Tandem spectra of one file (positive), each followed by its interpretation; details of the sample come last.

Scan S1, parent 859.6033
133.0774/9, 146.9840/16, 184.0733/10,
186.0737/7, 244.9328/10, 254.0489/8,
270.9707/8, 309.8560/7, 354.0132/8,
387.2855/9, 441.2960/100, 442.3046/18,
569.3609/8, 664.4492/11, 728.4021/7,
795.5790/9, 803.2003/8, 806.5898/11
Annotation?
Ion formula probably C52H84NaO8+. The call may need more than this one scan. Estimated probability 0.60. Elutes at 10.2 min.
Peak formulas, by exact mass: m/z 569.3609 C36H50NaO4+; m/z 441.2960 C26H42NaO4+; m/z 387.2855 C23H40NaO3+

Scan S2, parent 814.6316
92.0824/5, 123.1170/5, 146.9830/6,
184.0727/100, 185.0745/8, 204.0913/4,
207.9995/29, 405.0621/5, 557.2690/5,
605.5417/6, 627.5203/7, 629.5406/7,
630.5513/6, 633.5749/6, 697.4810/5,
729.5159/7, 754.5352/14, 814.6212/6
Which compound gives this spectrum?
Probably PC 38:2, C46H88NO8P, as [M+H]+. Estimated probability 0.89. Elutes at 8.7 min.
Peak formulas, by exact mass: m/z 207.9995 C5H7NO6P+; m/z 146.9830 C4H4O4P+; m/z 123.1170 C9H15+

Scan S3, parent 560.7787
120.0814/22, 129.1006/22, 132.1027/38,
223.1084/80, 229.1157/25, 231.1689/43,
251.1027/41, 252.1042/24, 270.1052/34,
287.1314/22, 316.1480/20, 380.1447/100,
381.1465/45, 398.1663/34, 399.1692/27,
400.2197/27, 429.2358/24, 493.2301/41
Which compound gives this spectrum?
By mass alone: 132.1027 C6H14NO2+, 120.0814 C8H10N+. Elutes at 4.1 min.

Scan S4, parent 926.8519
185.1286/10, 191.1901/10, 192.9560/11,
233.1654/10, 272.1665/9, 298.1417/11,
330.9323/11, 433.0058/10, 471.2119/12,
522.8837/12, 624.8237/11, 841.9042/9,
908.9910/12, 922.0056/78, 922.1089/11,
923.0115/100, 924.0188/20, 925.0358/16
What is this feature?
Ion formula probably C60H112NO5+. Much of the strong signal is not assigned to this ion. Elutes at 5.1 min.

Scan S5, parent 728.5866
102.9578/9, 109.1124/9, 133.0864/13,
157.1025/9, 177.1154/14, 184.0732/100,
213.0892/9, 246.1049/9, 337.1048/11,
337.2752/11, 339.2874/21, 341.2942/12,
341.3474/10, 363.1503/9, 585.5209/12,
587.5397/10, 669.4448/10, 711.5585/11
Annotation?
Losses from the precursor: NH3 to 711.5585. By mass alone: 133.0864 C6H13O3+. Elutes at 9.9 min.

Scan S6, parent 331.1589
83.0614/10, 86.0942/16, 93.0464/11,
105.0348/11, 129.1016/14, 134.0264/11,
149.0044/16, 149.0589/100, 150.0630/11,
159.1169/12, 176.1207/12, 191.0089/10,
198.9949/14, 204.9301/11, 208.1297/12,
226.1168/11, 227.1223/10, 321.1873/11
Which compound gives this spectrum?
By mass alone: 159.1169 C12H15+, 83.0614 C4H7N2+. Elutes at 1.8 min.

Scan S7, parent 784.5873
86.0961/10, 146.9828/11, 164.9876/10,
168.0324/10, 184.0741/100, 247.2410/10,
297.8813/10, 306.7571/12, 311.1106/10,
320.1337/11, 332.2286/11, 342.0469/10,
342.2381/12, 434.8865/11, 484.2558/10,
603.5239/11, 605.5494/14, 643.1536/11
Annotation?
Probably PC 36:3, C44H82NO8P, as [M+H]+. Estimated probability 0.74. Elutes at 6.8 min.
Peak formulas, by exact mass: m/z 605.5494 C39H73O4+; m/z 484.2558 C25H41O7P+•; m/z 342.2381 C15H37NO5P+; m/z 247.2410 C18H31+; m/z 86.0961 C5H12N+

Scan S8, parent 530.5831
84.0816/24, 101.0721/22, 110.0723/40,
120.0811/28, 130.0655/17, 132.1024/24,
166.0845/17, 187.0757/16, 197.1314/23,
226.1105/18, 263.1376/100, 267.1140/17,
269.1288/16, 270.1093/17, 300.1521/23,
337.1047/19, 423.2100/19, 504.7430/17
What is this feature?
By mass alone: 132.1024 C6H14NO2+, 130.0655 C9H8N+, 120.0811 C8H10N+, 84.0816 C5H10N+. Elutes at 3.5 min.

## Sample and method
Organism: Homo sapiens
Acquired on: maXis
Preparation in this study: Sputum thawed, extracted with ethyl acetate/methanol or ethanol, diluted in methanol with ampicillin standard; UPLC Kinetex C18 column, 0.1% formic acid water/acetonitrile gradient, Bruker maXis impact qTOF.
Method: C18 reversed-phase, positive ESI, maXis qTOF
Material: sputum
Dataset: Cross Sectional CF Sputum Samples
MassIVE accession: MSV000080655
